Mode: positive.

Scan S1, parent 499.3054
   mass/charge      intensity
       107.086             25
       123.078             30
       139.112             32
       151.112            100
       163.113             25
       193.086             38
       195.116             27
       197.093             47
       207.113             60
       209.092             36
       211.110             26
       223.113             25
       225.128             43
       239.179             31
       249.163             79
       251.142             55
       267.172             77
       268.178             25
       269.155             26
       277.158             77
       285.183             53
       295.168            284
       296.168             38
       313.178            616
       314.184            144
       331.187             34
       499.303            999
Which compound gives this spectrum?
Best ion formula, uncertain: C30H43O6+. Another ion of the same compound would help confirm this. RT = 9.5 min.
Peak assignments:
  m/z 499.303 C30H43O6+ (precursor)
  m/z 331.187 C20H27O4+ (loss of C10H16O2)
  m/z 313.178 C20H25O3+ (loss of C10H18O3)
  m/z 295.168 C20H23O2+
  m/z 285.183 C19H25O2+
  m/z 277.158 C20H21O+
  m/z 269.155 C18H21O2+
  m/z 267.172 C19H23O+
  m/z 251.142 C18H19O+
  m/z 249.163 C19H21+
  m/z 239.179 C18H23+
  m/z 225.128 C16H17O+
  m/z 223.113 C16H15O+
  m/z 211.110 C15H15O+
  m/z 195.116 C15H15+
  m/z 193.086 C11H13O3+
  m/z 163.113 C11H15O+
  m/z 151.112 C10H15O+
  m/z 139.112 C9H15O+
  m/z 107.086 C8H11+

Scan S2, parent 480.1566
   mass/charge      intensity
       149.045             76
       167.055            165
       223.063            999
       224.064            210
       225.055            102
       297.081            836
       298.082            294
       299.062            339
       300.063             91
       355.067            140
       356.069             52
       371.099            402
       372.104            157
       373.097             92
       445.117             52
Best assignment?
Reads as siloxane background ion. RT = 9.9 min

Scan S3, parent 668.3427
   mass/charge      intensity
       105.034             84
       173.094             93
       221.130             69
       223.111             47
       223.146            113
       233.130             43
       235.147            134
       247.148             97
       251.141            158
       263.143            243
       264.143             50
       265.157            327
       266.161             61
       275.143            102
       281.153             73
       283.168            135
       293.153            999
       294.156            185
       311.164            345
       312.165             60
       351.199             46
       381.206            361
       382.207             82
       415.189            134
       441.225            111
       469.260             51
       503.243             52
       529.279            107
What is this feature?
Ion C37H50NO10+, likely [M+NH4]+ of C37H46O10; structure open. Likely class: Prenol lipids. RT = 10.0 min.
Peak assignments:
  m/z 529.279 C30H41O8+ (loss of C7H9NO2)
  m/z 503.243 C31H35O6+ (loss of C6H15NO4)
  m/z 469.260 C28H37O6+ (loss of C9H13NO4)
  m/z 441.225 C26H33O6+
  m/z 415.189 C27H27O4+
  m/z 381.206 C24H29O4+
  m/z 311.164 C20H23O3+
  m/z 293.153 C20H21O2+
  m/z 283.168 C19H23O2+
  m/z 281.153 C19H21O2+
  m/z 275.143 C20H19O+
  m/z 265.157 C19H21O+
  m/z 264.143 C11H22NO6+
  m/z 263.143 C19H19O+
  m/z 251.141 C18H19O+
  m/z 247.148 C19H19+
  m/z 235.147 C18H19+
  m/z 233.130 C18H17+
  m/z 223.146 C17H19+
  m/z 223.111 C16H15O+
  m/z 221.130 C17H17+
  m/z 173.094 C12H13O+
  m/z 105.034 C7H5O+

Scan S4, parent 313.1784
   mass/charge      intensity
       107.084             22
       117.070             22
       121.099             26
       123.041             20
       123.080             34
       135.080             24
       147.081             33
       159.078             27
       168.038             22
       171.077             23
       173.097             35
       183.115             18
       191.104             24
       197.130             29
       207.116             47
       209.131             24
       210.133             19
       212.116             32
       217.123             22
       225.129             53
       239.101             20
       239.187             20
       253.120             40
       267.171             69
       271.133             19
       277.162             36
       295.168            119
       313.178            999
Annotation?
Ion C20H25O3+, likely [M+H]+ of C20H24O3; structure open. This scan alone may not settle the call. RT = 9.5 min.
Peak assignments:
  m/z 313.178 C20H25O3+ (precursor)
  m/z 295.168 C20H23O2+ (loss of H2O)
  m/z 271.133 C17H19O3+ (loss of C3H6)
  m/z 267.171 C19H23O+ (loss of CH2O2)
  m/z 253.120 C17H17O2+ (loss of C3H8O)
  m/z 225.129 C16H17O+ (loss of C4H8O2)
  m/z 217.123 C14H17O2+ (loss of C6H8O)
  m/z 209.131 C16H17+ (loss of C4H8O3)
  m/z 207.116 C16H15+ (loss of C4H10O3)
  m/z 197.130 C15H17+ (loss of C5H8O3)
  m/z 183.115 C14H15+ (loss of C6H10O3)
  m/z 173.097 C12H13O+ (loss of C8H12O2)
  m/z 159.078 C11H11O+ (loss of C9H14O2)
  m/z 147.081 C10H11O+ (loss of C10H14O2)
  m/z 135.080 C9H11O+ (loss of C11H14O2)
  m/z 123.080 C8H11O+ (loss of C12H14O2)
  m/z 121.099 C9H13+ (loss of C11H12O3)
  m/z 117.070 C9H9+ (loss of C11H16O3)
  m/z 107.084 C8H11+

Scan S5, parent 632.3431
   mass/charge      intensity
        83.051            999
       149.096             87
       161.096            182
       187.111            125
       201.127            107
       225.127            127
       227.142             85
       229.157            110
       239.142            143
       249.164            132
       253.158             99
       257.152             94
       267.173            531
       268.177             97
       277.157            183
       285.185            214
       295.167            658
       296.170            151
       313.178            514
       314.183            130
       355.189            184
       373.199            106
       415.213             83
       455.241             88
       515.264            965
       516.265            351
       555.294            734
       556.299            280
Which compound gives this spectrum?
Ion formula C34H50NO10+; adduct and structure open. Likely class: Prenol lipids. RT = 9.6 min.
Peak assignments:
  m/z 555.294 C32H43O8+ (loss of C2H7NO2)
  m/z 515.264 C29H39O8+ (loss of C5H11NO2)
  m/z 455.241 C27H35O6+ (loss of C7H15NO4)
  m/z 415.213 C24H31O6+
  m/z 373.199 C22H29O5+
  m/z 355.189 C22H27O4+
  m/z 313.178 C20H25O3+
  m/z 295.167 C20H23O2+
  m/z 285.185 C19H25O2+
  m/z 277.157 C20H21O+
  m/z 267.173 C19H23O+
  m/z 257.152 C17H21O2+
  m/z 253.158 C18H21O+
  m/z 249.164 C19H21+
  m/z 239.142 C17H19O+
  m/z 229.157 C16H21O+
  m/z 227.142 C16H19O+
  m/z 225.127 C16H17O+
  m/z 201.127 C14H17O+
  m/z 187.111 C13H15O+
  m/z 161.096 C11H13O+
  m/z 149.096 C10H13O+

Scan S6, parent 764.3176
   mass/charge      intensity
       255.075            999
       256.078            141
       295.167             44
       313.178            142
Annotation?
Best ion formula, uncertain: C43H46N3O10+. RT = 9.6 min.
Peak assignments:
  m/z 255.075 C14H11N2O3+

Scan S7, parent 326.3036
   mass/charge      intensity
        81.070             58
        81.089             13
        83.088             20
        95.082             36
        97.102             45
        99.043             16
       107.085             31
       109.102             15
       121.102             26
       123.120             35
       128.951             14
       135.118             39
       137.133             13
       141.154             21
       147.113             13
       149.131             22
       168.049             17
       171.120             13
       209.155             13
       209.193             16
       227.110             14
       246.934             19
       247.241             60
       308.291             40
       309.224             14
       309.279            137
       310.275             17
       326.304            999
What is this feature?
Ion C20H40NO2+, likely [M+H]+ of C20H39NO2; structure open. RT = 9.4 min.
Peak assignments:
  m/z 326.304 C20H40NO2+ (precursor)
  m/z 310.275 C19H36NO2+ (loss of CH4)
  m/z 309.279 C20H37O2+ (loss of NH3)
  m/z 308.291 C20H38NO+ (loss of H2O)
  m/z 247.241 C18H31+ (loss of C2H9NO2)
  m/z 149.131 C11H17+ (loss of C9H23NO2)
  m/z 137.133 C10H17+ (loss of C10H23NO2)
  m/z 135.118 C10H15+ (loss of C10H25NO2)
  m/z 121.102 C9H13+
  m/z 109.102 C8H13+
  m/z 107.085 C8H11+
  m/z 99.043 C5H7O2+
  m/z 97.102 C7H13+
  m/z 81.070 C6H9+

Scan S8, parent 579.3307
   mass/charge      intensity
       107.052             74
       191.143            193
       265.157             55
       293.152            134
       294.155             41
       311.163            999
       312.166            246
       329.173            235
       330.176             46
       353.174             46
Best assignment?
Best ion formula, uncertain: C35H47O7+. RT = 9.8 min.
Peak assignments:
  m/z 353.174 C22H25O4+
  m/z 329.173 C20H25O4+
  m/z 311.163 C20H23O3+
  m/z 293.152 C20H21O2+
  m/z 265.157 C19H21O+
  m/z 191.143 C13H19O+

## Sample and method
MS platform: Maxis II q-TOF
Study design: Untargeted LC-MS/MS profiling of various Euphorbia species and plant parts (stems, trunks, pools) with QC and solvent blank runs. The design compares species, with no intervention.
Preparation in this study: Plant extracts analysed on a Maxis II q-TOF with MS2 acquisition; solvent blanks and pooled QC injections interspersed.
Run type: pooled QC
Study: Various plant parts
